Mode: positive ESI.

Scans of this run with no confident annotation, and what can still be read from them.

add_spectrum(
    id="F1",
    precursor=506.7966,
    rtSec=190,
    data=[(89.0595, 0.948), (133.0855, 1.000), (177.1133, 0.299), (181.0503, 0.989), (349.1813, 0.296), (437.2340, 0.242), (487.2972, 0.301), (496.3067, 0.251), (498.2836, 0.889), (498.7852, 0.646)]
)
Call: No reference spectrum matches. No confident formula. Small ions: 133.0855 C6H13O3+, 89.0595 C4H9O2+.

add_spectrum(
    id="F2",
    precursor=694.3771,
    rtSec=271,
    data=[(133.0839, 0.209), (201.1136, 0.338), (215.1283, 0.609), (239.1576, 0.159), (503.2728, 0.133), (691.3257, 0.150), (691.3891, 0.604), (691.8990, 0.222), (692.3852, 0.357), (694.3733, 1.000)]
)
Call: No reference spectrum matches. No confident formula.

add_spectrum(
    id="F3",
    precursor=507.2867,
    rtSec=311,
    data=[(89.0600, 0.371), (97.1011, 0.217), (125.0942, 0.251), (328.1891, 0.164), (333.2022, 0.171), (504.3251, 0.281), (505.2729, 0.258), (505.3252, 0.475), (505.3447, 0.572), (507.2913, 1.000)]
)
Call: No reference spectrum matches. No confident formula. Small ions: 97.1011 C7H13+, 89.0600 C4H9O2+.

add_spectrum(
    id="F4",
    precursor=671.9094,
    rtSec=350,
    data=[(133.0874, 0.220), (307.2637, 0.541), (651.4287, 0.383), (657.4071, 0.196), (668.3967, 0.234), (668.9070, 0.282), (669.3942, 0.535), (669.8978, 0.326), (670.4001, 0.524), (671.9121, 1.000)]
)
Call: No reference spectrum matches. No confident formula.

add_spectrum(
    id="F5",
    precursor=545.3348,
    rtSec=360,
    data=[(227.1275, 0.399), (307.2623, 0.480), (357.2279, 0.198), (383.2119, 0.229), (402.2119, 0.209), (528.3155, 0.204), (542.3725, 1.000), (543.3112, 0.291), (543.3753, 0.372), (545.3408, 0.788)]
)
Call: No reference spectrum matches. No confident formula.

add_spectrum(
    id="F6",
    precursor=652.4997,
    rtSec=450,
    data=[(89.0611, 0.087), (133.0861, 0.051), (177.1103, 0.066), (309.2784, 1.000, "C20H37O2+"), (310.2839, 0.253), (311.2979, 0.060), (591.4548, 0.071), (635.4745, 0.096), (649.9314, 0.063), (652.4999, 0.329, "C34H70NO10+ (precursor)")]
)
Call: Tentatively CCCCCCCCC=CCCCCCCCC(=O)OCCOCCOCCOCCOCCOCCOCCOCCO or a related isomer (C34H66O10, [M+NH4]+). (p = 0.56).
Possible structures for C34H66O10 [M+NH4]+ (probability): CCCCCCCCC=CCCCCCCCC(=O)OCCOCCOCCOCCOCCOCCOCCOCCO: 56%; other: 44%

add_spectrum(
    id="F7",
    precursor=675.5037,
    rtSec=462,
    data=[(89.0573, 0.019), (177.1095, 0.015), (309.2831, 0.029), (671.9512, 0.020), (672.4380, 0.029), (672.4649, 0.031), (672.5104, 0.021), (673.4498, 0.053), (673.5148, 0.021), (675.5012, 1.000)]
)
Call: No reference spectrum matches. No confident formula.

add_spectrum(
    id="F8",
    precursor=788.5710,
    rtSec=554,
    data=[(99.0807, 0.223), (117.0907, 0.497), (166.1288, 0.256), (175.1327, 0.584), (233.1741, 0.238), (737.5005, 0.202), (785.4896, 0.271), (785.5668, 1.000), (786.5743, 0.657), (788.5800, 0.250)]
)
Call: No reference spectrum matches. No confident formula. Small ions: 117.0907 C6H13O2+, 99.0807 C6H11O+.
